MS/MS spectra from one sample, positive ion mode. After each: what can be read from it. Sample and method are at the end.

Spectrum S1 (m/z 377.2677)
strong (>30%): 121.1022 [C9H13+] 133.1042 135.1171 [C10H15+] 147.1171 [C11H15+] 149.1321 [C11H17+] 161.1333 [C12H17+] 175.1508 189.1629 221.1542 [C14H21O2+] 243.2098 [C18H27+] 261.1853 [C17H25O2+] 357.2774 377.2675 [C23H37O4+ precursor]
medium (5-30%): 145.1022 [C11H13+] 199.1451 201.1642 [C15H21+] 215.1795 [C16H23+] 301.2156 [C20H29O2+]
Assignment: Best ion formula, uncertain: C23H37O4+. Likely class: Steroids and steroid derivatives. Elutes at 8.6 min.

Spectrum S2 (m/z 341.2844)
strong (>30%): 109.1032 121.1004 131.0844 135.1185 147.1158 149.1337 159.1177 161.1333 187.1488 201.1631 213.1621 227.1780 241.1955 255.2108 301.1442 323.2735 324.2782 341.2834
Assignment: Composition C24H37O+; not identified further. Elutes at 10.0 min.

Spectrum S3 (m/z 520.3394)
strong (>30%): 184.0739 [C5H15NO4P+]
medium (5-30%): 104.1088 125.0010 [C2H6O4P+] 185.0751 258.1089 337.2759 [C21H37O3+] 502.3152 518.3609 520.3391 [C26H51NO7P+ precursor]
weak (<5%): 92.0459 135.1158 141.0634 159.1152 203.1826 239.0776 269.2324 362.2183 443.2516
Assignment: Tentatively the lipid LPC 18:2 (C26H50NO7P, [M+H]+). Elutes at 8.8 min.

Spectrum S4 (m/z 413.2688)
strong (>30%): 119.0869 [C9H11+]
medium (5-30%): 105.0715 107.0853 [C8H11+] 117.0709 [C9H9+] 120.0892 133.0651 [C9H9O+] 135.0809 [C9H11O+] 397.3165 413.2651 [C24H38NaO4+ precursor]
weak (<5%): 121.1030 135.1187 147.1156 175.1125 185.1275 211.1445 289.2222 355.2635 359.2797
Assignment: Best ion formula, uncertain: C24H38NaO4+. Elutes at 8.6 min.
Ranked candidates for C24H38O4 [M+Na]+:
0.21 Apocholic acid, CC(CCC(=O)O)C1CCC2=C3CCC4CC(O)CCC4(C)C3CC(O)C21C
0.18 7alpha-hydroxy-3-oxo-5beta-cholan-24-oate, CC(CCC(=O)O)C1CCC2C3C(O)CC4CC(=O)CCC4(C)C3CCC12C
0.13 CC(CCC(=O)O)C1CCC2C3CC(=O)C4CC(O)CCC4(C)C3CCC12C
0.05 3beta-Hydroxy-11-oxo-5beta-cholan-24-oic Acid, CC(CCC(=O)O)C1CCC2C3CCC4CC(O)CCC4(C)C3C(=O)CC12C
0.43 none of these

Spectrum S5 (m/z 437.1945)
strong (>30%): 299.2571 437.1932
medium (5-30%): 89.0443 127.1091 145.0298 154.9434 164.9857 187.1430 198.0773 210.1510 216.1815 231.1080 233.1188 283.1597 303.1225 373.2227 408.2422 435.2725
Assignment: Best ion formula, uncertain: C24H30NaO6+. A better scan would help confirm this. Elutes at 8.6 min.

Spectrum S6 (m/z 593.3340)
strong (>30%): 180.1020 [C10H14NO2+] 301.1550 [C17H21N2O3+]
medium (5-30%): 119.0673 223.0742 293.2078 [C13H29N2O5+] 294.2087 [C17H28NO3+] 299.1380 301.2156 302.1580 303.1611 309.2411 321.2411 322.2370 327.1770 [C24H23O+] 345.1874 [C24H25O2+] 393.2919 [C26H37N2O+] 552.2946 591.3895
Assignment: Best ion formula, uncertain: C33H45N4O6+. Likely class: Tetrapyrroles and derivatives. Elutes at 9.8 min.
Ranked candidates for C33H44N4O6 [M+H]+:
0.30 Urobilinogen, CCC1=C(C)C(Cc2[nH]c(Cc3[nH]c(CC4NC(=O)C(C)=C4CC)c(C)c3CCC(=O)O)c(CCC(=O)O)c2C)NC1=O
0.70 none of these

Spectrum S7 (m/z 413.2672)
strong (>30%): 119.0869 [C9H11+]
medium (5-30%): 107.0862 [C8H11+] 117.0710 [C9H9+] 120.0891 133.0639 [C7H10NaO+] 135.0819 [C9H11O+] 413.2674 [C24H38NaO4+ precursor]
weak (<5%): 91.0555 105.0697 [C8H9+] 161.1327 173.1330 193.1172 203.1855 215.1813 [C16H23+] 235.1738 357.2812 358.2829 397.3152
Assignment: Ion C24H38NaO4+, likely [M+Na]+ of C24H38O4; structure open. Elutes at 8.6 min.
Ranked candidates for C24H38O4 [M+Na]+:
0.25 CC(CCC(=O)O)C1CCC2C3CC(=O)C4CC(O)CCC4(C)C3CCC12C
0.14 7alpha-hydroxy-3-oxo-5beta-cholan-24-oate, CC(CCC(=O)O)C1CCC2C3C(O)CC4CC(=O)CCC4(C)C3CCC12C
0.14 12alpha-hydroxy-3-oxo-5beta-cholan-24-oate, CC(CCC(=O)O)C1CCC2C3CCC4CC(=O)CCC4(C)C3CC(O)C12C
0.47 none of these

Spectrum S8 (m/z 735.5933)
strong (>30%): 359.2937 [C24H39O2+]
medium (5-30%): 123.1168 [C9H15+] 135.1162 [C10H15+] 149.1322 [C11H17+] 163.1488 [C12H19+] 164.1531 169.1251 177.1646 [C13H21+] 195.1372 [C12H19O2+] 209.1531 [C13H21O2+] 223.1680 235.1726 263.1979 323.2725 [C24H35+] 341.2841 [C24H37O+] 342.2819 360.3010 [C24H40O2+•] 361.1070
Assignment: Tentatively CC(CCC(=O)OC1CCC2(C)C(CCC3C2CCC2(C)C(C(C)CCC(=O)O)CCC32)C1)C1CCC2C3CCC4CC(O)CCC4(C)C3CCC12C or a related isomer (C48H78O5, [M+H]+). Elutes at 10.0 min.
Ranked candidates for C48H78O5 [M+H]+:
0.25 CC(CCC(=O)OC1CCC2(C)C(CCC3C2CCC2(C)C(C(C)CCC(=O)O)CCC32)C1)C1CCC2C3CCC4CC(O)CCC4(C)C3CCC12C
0.04 CC(CCC(=O)OC(=O)CCC(C)C1CCC2C3CCC4CC(O)CCC4(C)C3CCC12C)C1CCC2C3CCC4CC(O)CCC4(C)C3CCC12C
0.71 none of these

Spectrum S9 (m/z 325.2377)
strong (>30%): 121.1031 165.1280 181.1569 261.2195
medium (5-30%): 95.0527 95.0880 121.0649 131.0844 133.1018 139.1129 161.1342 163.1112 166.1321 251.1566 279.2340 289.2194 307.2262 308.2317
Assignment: Composition C19H33O4+; not identified further. A better scan would help confirm this. Elutes at 9.0 min.

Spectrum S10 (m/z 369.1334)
strong (>30%): 145.0293 [C9H5O2+] 177.0543 [C10H9O3+]
medium (5-30%): 117.0359 121.0642 [C8H9O+] 123.0719 136.0551 137.0619 146.0335 149.0590 [C9H9O2+] 161.0613 [C10H9O2+] 162.0630 178.0571 185.1306 219.0621 225.0887 253.0827 285.1120 [C17H17O4+] 287.1201
Assignment: Ion C21H21O6+, likely [M+H]+ of C21H20O6; structure open. A better scan would help confirm this. Elutes at 9.6 min.
Ranked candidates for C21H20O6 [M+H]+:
0.12 COc1cc(C=CC(=O)CC(=O)C=Cc2cccc(O)c2OC)ccc1O
0.12 COc1cc(C=CC(=O)CC(=O)C=Cc2cc(O)ccc2OC)ccc1O
0.06 COc1ccc(C=CC(=O)CC(=O)C=Cc2cccc(O)c2OC)cc1O
0.05 COc1ccc(C=CC(=O)CC(=O)C=Cc2ccc(O)c(OC)c2)cc1O
0.04 COc1cc(C=CC(=O)CC(=O)C=Cc2ccc(O)c(CO)c2)ccc1O
0.61 none of these

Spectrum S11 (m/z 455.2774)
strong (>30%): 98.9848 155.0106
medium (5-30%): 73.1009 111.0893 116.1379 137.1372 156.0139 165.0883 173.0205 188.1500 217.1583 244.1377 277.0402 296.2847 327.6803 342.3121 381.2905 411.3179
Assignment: Fragments with one fitting formula: 73.1009 C5H13+. Elutes at 9.5 min.

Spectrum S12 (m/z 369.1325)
strong (>30%): 145.0291 [C9H5O2+] 177.0541 [C10H9O3+]
medium (5-30%): 117.0359 134.0372 136.0501 146.0321 149.0587 151.0741 161.0580 162.0679 [C10H10O2+•] 178.0592 225.0911 [C15H13O2+] 253.0854 [C16H13O3+] 257.1419 275.1476 285.1098 327.2264 353.1865
Assignment: Ion C21H21O6+, likely [M+H]+ of C21H20O6; structure open. A better scan would help confirm this. Elutes at 10.1 min.

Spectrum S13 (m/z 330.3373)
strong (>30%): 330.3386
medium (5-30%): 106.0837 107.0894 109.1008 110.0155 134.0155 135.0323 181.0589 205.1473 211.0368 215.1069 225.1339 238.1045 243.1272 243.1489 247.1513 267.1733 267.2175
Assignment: Best ion formula, uncertain: C20H44NO2+. A better scan would help confirm this. Elutes at 8.9 min.

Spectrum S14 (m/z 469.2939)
strong (>30%): 98.9854 [H4O4P+] 155.0109 [C3H8O5P+]
medium (5-30%): 99.0082 [C4H3O3+] 111.8828 135.1152 156.0116 173.0215 [C3H10O6P+] 196.2127 201.1652 [C15H21+] 229.0408 269.1343 341.2102 [C15H34O6P+] 357.2001 411.1982 413.2101 421.2667 449.2836 467.2494
Assignment: Tentatively the lipid LPG O-16:1 (C22H45O8P, [M+H]+). A better scan would help confirm this. Elutes at 10.1 min.

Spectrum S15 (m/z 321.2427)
strong (>30%): 151.1118 [C10H15O+]
medium (5-30%): 109.0658 [C7H9O+] 119.0852 [C9H11+] 122.0752 135.0805 [C9H11O+] 152.1138 165.1269 [C11H17O+] 303.2280 321.2429 [C20H33O3+ precursor]
weak (<5%): 123.0763 123.1403 136.9420 145.1047 149.1351 153.1186 179.1456 201.1654 265.1784
Assignment: Composition C20H33O3+; not identified further. A better scan would help confirm this. Elutes at 9.4 min.

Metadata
Organism: Homo sapiens
Acquired on: maXis
Study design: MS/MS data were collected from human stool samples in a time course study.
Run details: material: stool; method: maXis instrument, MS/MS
Study: Human Stool Study from Human Stool
Accession: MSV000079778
